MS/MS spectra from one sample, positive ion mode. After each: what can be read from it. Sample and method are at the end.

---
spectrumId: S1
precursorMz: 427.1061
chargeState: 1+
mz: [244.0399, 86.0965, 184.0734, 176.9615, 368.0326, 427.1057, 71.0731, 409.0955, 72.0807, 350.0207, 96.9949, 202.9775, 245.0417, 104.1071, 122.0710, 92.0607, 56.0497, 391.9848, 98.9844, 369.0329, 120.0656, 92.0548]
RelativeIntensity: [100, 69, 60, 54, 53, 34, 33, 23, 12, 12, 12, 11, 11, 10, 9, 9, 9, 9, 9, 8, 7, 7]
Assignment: Neutral losses: H2O to 409.0955, C3H9N to 368.0326. Fragments with one fitting formula: 122.0710 C6H8N3+, 120.0656 C4H10NO3+, 104.1071 C5H14NO+, 86.0965 C5H12N+, 72.0807 C4H10N+, 56.0497 C3H6N+. Formula: undetermined. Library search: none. Eluted at 14.7 min. Energy setting: 53.

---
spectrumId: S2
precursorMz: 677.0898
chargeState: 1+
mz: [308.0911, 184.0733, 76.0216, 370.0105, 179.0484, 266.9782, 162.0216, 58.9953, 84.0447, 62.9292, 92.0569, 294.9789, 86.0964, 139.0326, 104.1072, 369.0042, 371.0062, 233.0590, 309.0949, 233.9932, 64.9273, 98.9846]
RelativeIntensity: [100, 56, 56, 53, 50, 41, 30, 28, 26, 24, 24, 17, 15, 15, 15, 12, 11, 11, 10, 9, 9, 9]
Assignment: Fragments with one fitting formula: 104.1072 C5H14NO+, 86.0964 C5H12N+, 84.0447 C4H6NO+. Commonly read as 84.0447 (glutamate or glutamine fragment), though other structures fit. Formula: undetermined. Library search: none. Eluted at 14.7 min. Energy setting: 53.

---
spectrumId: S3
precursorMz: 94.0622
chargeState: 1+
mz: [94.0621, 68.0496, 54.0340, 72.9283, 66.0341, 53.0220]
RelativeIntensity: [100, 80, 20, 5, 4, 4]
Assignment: Formula: undetermined. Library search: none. Eluted at 14.7 min. Energy setting: 53.

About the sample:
Acquired on: Thermo Q Exactive Orbitrap
Study design: Ovarian cancer cell lines OVCAR-5 and CaOV3 and their carboplatin-resistant derivatives were compared by untargeted metabolomics to find features of chemoresistance. Media-only controls, extraction blanks and pooled QCs were also run.
This injection: method: MS/MS positive mode; run type: pooled QC; chromatography: HILIC; SeQuant ZIC-pHILIC (150 x 4.2 mm, 5 um); material: Cultured cells
Title: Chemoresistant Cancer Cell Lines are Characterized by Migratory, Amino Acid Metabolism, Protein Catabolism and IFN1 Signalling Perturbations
